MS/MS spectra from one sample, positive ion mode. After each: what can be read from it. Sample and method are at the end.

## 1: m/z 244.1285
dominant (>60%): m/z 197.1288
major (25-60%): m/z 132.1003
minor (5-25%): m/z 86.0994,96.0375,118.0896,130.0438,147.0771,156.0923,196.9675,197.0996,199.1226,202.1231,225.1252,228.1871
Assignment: Ion C10H18N3O4+, likely [M+H]+ of C10H17N3O4; structure open. Retention 2.3 min.

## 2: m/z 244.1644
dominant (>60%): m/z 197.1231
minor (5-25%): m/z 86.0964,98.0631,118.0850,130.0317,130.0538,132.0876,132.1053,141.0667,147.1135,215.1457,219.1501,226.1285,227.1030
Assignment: By mass alone: 118.0850 C5H12NO2+, 86.0964 C5H12N+. Retention 2.3 min.

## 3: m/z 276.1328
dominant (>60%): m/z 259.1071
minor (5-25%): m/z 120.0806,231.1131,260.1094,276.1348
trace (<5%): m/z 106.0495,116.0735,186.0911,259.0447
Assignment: [M+H]+ of C14H17N3O3; a weak lead is Cyclo(S-Phe-S-Gln), NC(=O)CCC1NC(=O)C(Cc2ccccc2)NC1=O or something close to it. Likely class: Carboxylic acids and derivatives. Retention 1.7 min.
Chance of each structure for C14H17N3O3 [M+H]+: Cyclo(S-Phe-S-Gln), NC(=O)CCC1NC(=O)C(Cc2ccccc2)NC1=O: 0.64 | none of these: 0.36
Peak formulas, by exact mass: 120.0806 C8H10N+ | 231.1131 C13H15N2O2+ loss of CH3NO | 259.1071 C14H15N2O3+ loss of NH3 | 276.1348 precursor

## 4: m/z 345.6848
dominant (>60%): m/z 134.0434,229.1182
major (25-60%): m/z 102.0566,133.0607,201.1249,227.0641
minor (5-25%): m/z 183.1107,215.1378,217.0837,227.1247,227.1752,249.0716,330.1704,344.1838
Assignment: By mass alone: 102.0566 C4H8NO2+. Retention 1.8 min.

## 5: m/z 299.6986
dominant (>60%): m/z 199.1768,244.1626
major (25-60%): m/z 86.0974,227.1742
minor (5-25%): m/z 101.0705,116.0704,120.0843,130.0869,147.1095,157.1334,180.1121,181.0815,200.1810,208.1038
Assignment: By mass alone: 86.0974 C5H12N+. Retention 1.7 min.

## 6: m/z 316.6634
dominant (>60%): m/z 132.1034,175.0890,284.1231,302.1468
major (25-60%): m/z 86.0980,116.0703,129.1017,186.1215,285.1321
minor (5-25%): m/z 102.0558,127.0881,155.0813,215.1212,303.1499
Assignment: By mass alone: 116.0703 C5H10NO2+, 102.0558 C4H8NO2+, 86.0980 C5H12N+. Retention 2.4 min.

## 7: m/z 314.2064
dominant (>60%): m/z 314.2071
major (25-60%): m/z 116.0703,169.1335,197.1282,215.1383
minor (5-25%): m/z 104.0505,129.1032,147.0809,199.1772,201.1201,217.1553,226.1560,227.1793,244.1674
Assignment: Tentative composition C15H28N3O4+. Retention 1.8 min.
Chance of each structure for C15H27N3O4 [M+H]+: Pro-Val-Val, CC(C)C(NC(=O)C(NC(=O)C1CCCN1)C(C)C)C(=O)O: 0.15 | Val-Pro-Val, CC(C)C(N)C(=O)N1CCCC1C(=O)NC(C(=O)O)C(C)C: 0.12 | none of these: 0.73
Peak formulas, by exact mass: 104.0505 C7H6N+ | 116.0703 C5H10NO2+ | 129.1032 C6H13N2O+ | 147.0809 C10H11O+ | 169.1335 C9H17N2O+ | 197.1282 C10H17N2O2+ | 215.1383 C10H19N2O3+ loss of C5H9NO | 217.1553 C10H21N2O3+ loss of C5H7NO | 226.1560 C11H20N3O2+ loss of C4H8O2 | 244.1674 C11H22N3O3+ loss of C4H6O | 314.2071 precursor

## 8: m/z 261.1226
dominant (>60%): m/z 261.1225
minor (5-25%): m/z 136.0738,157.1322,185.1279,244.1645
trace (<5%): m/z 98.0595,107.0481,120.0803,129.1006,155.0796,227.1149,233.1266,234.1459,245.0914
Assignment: The ion is C14H17N2O3+. Retention 1.8 min.

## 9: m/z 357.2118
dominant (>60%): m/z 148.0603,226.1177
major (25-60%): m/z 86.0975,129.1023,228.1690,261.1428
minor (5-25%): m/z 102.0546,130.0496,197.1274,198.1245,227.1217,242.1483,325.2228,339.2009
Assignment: Ion C16H29N4O5+, likely [M+H]+ of C16H28N4O5; structure open. Retention 2.2 min.
Peak formulas, by exact mass: 86.0975 C5H12N+ | 102.0546 C4H8NO2+ | 129.1023 C6H13N2O+ | 130.0496 C5H8NO3+ | 148.0603 C5H10NO4+ | 197.1274 C10H17N2O2+ | 198.1245 C9H16N3O2+ | 226.1177 C10H16N3O3+ | 228.1690 C11H22N3O2+ | 242.1483 C11H20N3O3+ | 261.1428 C11H21N2O5+ loss of C5H8N2 | 339.2009 C16H27N4O4+ loss of H2O

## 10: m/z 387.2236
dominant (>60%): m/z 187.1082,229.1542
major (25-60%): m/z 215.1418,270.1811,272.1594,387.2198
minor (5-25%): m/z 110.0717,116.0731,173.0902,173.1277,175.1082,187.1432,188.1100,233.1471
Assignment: Ion C17H31N4O6+, likely [M+H]+ of C17H30N4O6; structure open. Retention 1.9 min.
Peak formulas, by exact mass: 110.0717 C5H8N3+ | 173.0902 C7H13N2O3+ | 173.1277 C8H17N2O2+ | 175.1082 C7H15N2O3+ | 187.1082 C8H15N2O3+ | 187.1432 C9H19N2O2+ | 215.1418 C15H19O+ | 229.1542 C11H21N2O3+ | 233.1471 C10H21N2O4+ | 270.1811 C13H24N3O3+ | 272.1594 C12H22N3O4+ | 387.2198 precursor

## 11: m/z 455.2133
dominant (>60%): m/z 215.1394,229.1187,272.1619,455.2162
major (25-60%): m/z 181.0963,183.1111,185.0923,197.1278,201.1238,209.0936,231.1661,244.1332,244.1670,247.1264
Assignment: The ion is C20H31N4O8+. This scan alone may not settle the call. Retention 2.4 min.
Peak formulas, by exact mass: 181.0963 C9H13N2O2+ | 183.1111 C9H15N2O2+ | 185.0923 C8H13N2O3+ | 197.1278 C10H17N2O2+ | 201.1238 C9H17N2O3+ | 215.1394 C10H19N2O3+ | 229.1187 C10H17N2O4+ | 244.1332 C15H18NO2+ | 247.1264 C10H19N2O5+ | 455.2162 precursor

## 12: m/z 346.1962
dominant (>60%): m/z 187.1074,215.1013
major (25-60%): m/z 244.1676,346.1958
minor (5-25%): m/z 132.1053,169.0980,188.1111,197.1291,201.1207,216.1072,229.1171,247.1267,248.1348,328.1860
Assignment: Tentative composition C15H28N3O6+. Retention 2.2 min.
Chance of each structure for C15H27N3O6 [M+H]+: Val-Asp-Leu, CC(C)CC(NC(=O)C(CC(=O)O)NC(=O)C(N)C(C)C)C(=O)O: 0.15 | Val-Asp-Ile, CCC(C)C(NC(=O)C(CC(=O)O)NC(=O)C(N)C(C)C)C(=O)O: 0.07 | Asp-Val-Leu, CC(C)CC(NC(=O)C(NC(=O)C(N)CC(=O)O)C(C)C)C(=O)O: 0.04 | none of these: 0.74
Peak formulas, by exact mass: 169.0980 C8H13N2O2+ | 187.1074 C8H15N2O3+ | 197.1291 C10H17N2O2+ | 201.1207 C9H17N2O3+ | 215.1013 C9H15N2O4+ | 229.1171 C10H17N2O4+ | 244.1676 C11H22N3O3+ | 247.1267 C10H19N2O5+ loss of C5H9NO | 328.1860 C15H26N3O5+ loss of H2O

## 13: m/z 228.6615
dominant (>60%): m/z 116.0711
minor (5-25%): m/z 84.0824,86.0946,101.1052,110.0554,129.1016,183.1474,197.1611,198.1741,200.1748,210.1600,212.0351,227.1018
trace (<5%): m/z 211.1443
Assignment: No confident match or formula. Retention 1.9 min.

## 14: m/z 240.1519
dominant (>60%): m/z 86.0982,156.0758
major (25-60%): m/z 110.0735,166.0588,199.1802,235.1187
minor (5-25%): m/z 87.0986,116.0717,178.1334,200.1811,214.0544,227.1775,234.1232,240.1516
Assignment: By mass alone: 86.0982 C5H12N+. Retention 2.0 min.

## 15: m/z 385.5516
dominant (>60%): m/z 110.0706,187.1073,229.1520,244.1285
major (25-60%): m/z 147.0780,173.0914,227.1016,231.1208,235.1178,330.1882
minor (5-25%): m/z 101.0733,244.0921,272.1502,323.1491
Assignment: Unassigned. Retention 1.8 min.

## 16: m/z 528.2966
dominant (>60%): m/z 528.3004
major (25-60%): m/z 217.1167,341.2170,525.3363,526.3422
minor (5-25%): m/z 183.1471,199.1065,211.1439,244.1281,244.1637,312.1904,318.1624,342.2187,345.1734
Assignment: Ion C24H42N5O8+, likely [M+H]+ of C24H41N5O8; structure open. Likely class: Polypeptides. Retention 2.0 min.
Chance of each structure for C24H41N5O8 [M+H]+: CCC(C)C(NC(=O)C1CCCN1)C(=O)NC(C(=O)N1CCCC1C(=O)NC(C(=O)O)C(C)O)C(C)O (in silico): 0.08 | CC(C)CC(NC(=O)C1CCCN1)C(=O)NC(C(=O)N1CCCC1C(=O)NC(C(=O)O)C(C)O)C(C)O (in silico): 0.05 | none of these: 0.87
Peak formulas, by exact mass: 199.1065 C9H15N2O3+ | 211.1439 C11H19N2O2+ | 217.1167 C9H17N2O4+ | 244.1281 C10H18N3O4+ | 244.1637 C11H22N3O3+ | 345.1734 C14H25N4O6+ | 528.3004 precursor

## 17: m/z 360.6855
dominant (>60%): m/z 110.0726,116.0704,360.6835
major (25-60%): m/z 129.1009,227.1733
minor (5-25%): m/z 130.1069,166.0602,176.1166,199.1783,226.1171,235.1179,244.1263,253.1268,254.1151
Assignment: By mass alone: 116.0704 C5H10NO2+. Retention 1.7 min.

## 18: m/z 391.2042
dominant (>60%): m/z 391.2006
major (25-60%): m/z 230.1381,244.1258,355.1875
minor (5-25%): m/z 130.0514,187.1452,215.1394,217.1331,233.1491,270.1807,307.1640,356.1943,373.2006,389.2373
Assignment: No confident match or formula. Retention 1.8 min.

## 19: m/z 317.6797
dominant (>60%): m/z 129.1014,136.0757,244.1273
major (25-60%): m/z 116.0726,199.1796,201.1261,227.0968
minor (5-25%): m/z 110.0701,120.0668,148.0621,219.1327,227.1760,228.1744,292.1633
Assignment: Unknown. Retention 1.8 min.

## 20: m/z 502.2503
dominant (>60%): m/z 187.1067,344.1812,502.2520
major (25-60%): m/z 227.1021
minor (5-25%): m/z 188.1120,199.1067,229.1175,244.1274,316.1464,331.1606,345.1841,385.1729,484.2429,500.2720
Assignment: No confident match or formula. Retention 1.8 min.

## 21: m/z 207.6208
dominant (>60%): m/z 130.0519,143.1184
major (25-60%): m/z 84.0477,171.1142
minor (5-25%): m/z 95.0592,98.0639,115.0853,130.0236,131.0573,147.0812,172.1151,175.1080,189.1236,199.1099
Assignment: No confident match or formula. Retention 1.8 min.

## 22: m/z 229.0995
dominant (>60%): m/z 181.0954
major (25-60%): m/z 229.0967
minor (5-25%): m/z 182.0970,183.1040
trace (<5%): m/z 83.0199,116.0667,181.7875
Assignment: Ion C10H17N2O2S+, likely [M+H]+ of C10H16N2O2S; structure open. Likely class: Carboxylic acids and derivatives. Retention 2.3 min.
Chance of each structure for C10H16N2O2S [M+H]+: cyclo(methionylpropyl), CSCCC1NC(=O)C2CCCN2C1=O: 0.46 | none of these: 0.54
Peak formulas, by exact mass: 181.0954 C9H13N2O2+ loss of CH4S

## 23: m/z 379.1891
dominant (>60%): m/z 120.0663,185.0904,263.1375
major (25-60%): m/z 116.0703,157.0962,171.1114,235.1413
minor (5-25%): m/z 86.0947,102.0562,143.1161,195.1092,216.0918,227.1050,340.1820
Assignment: By mass alone: 116.0703 C5H10NO2+, 102.0562 C4H8NO2+, 86.0947 C5H12N+. Ranked ion formulas (unconfirmed): C16H31N2O6S+, score 0.09. Retention 2.2 min.

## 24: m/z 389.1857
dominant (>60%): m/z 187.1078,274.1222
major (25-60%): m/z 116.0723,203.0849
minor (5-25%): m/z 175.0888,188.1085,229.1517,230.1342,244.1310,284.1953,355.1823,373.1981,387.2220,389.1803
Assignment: Ion C16H29N4O5S+, likely [M+H]+ of C16H28N4O5S; structure open. Likely class: Polypeptides. Retention 1.7 min.
Chance of each structure for C16H28N4O5S [M+H]+: CSCCC(NC(=O)C(C)N)C(=O)NC(C)C(=O)N1CCCC1C(=O)O (in silico): 0.08 | CSCCC(N)C(=O)NC(C)C(=O)NC(C)C(=O)N1CCCC1C(=O)O (in silico): 0.03 | none of these: 0.89
Peak formulas, by exact mass: 116.0723 C5H10NO2+ | 175.0888 C7H15N2OS+ | 187.1078 C8H15N2O3+ | 229.1517 C11H21N2O3+ | 230.1342 C10H20N3OS+ | 274.1222 C11H20N3O3S+ | 284.1953 C14H26N3O3+ | 389.1803 precursor

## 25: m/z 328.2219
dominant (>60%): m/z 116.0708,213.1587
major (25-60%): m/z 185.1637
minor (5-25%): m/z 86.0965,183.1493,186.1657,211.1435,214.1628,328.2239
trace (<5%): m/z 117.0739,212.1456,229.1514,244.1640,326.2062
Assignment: [M+H]+ of C16H29N3O4; a weak lead is Ile-Val-Pro, CCC(C)C(N)C(=O)NC(C(=O)N1CCCC1C(=O)O)C(C)C or something close to it. Likely class: Carboxylic acids and derivatives. Retention 2.1 min.
Chance of each structure for C16H29N3O4 [M+H]+: Val-Leu-Pro, CC(C)CC(NC(=O)C(N)C(C)C)C(=O)N1CCCC1C(=O)O: 0.29 | Val-Ile-Pro, CCC(C)C(NC(=O)C(N)C(C)C)C(=O)N1CCCC1C(=O)O: 0.14 | Ile-Val-Pro, CCC(C)C(N)C(=O)NC(C(=O)N1CCCC1C(=O)O)C(C)C: 0.06 | Leu-Val-Pro, CC(C)CC(N)C(=O)NC(C(=O)N1CCCC1C(=O)O)C(C)C: 0.05 | none of these: 0.46
Peak formulas, by exact mass: 86.0965 C5H12N+ | 116.0708 C5H10NO2+ | 183.1493 C10H19N2O+ | 185.1637 C10H21N2O+ | 211.1435 C11H19N2O2+ | 213.1587 C11H21N2O2+ | 328.2239 precursor

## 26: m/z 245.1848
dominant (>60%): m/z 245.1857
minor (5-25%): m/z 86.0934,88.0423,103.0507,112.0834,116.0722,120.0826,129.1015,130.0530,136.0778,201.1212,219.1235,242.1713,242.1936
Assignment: The ion is C12H25N2O3+. This scan alone may not settle the call. Retention 1.9 min.

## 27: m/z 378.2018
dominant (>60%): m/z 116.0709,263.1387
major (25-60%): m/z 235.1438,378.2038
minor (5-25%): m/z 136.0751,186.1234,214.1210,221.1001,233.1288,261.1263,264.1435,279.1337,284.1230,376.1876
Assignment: [M+H]+ of C19H27N3O5; a weak lead is Tyr-Val-Pro, CC(C)C(NC(=O)C(N)Cc1ccc(O)cc1)C(=O)N1CCCC1C(=O)O or something close to it. Likely class: Carboxylic acids and derivatives. Retention 2.0 min.
Chance of each structure for C19H27N3O5 [M+H]+: Tyr-Val-Pro, CC(C)C(NC(=O)C(N)Cc1ccc(O)cc1)C(=O)N1CCCC1C(=O)O: 0.63 | Val-Tyr-Pro, CC(C)C(N)C(=O)NC(Cc1ccc(O)cc1)C(=O)N1CCCC1C(=O)O: 0.12 | none of these: 0.25
Peak formulas, by exact mass: 116.0709 C5H10NO2+ | 136.0751 C8H10NO+ | 186.1234 C8H16N3O2+ | 214.1210 C14H16NO+ | 233.1288 C13H17N2O2+ | 235.1438 C13H19N2O2+ | 263.1387 C14H19N2O3+ | 279.1337 C14H19N2O4+ loss of C5H9NO | 284.1230 C12H18N3O5+ loss of C7H10 | 378.2038 precursor

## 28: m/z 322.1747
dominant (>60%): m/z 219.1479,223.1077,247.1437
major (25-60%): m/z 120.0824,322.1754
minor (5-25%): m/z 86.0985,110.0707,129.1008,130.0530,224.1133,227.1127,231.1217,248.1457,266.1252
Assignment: Tentative composition C16H24N3O4+. Retention 1.7 min.
Chance of each structure for C16H23N3O4 [M+H]+: Val-Phe-Gly, CC(C)C(N)C(=O)NC(Cc1ccccc1)C(=O)NCC(=O)O: 0.20 | Phe-Val-Gly, CC(C)C(NC(=O)C(N)Cc1ccccc1)C(=O)NCC(=O)O: 0.16 | CCCC(N)C(=O)NC(Cc1ccccc1)C(=O)NCC(=O)O (in silico): 0.05 | none of these: 0.59
Peak formulas, by exact mass: 110.0707 C5H8N3+ | 120.0824 C8H10N+ | 129.1008 C6H13N2O+ | 219.1479 C13H19N2O+ | 223.1077 C11H15N2O3+ loss of C5H9NO | 247.1437 C14H19N2O2+ loss of C2H5NO2 | 322.1754 precursor

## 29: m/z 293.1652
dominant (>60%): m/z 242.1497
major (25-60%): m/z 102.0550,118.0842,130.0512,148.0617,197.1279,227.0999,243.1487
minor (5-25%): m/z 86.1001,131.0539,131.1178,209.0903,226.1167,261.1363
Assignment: By mass alone: 102.0550 C4H8NO2+. Retention 2.3 min.

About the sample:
Organism: Staphylococcus warneri
Mass spectrometer: maXis
Study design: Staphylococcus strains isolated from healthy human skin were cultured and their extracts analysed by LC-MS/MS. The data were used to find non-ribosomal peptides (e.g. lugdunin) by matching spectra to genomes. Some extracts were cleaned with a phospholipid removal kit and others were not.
Setting: healthy human skin isolate
Material: bacterial culture supernatant extract
Medium: Tryptic Soy Broth
Extract: methanol
Dataset: Staphylococcus healthy skin isolates
Repository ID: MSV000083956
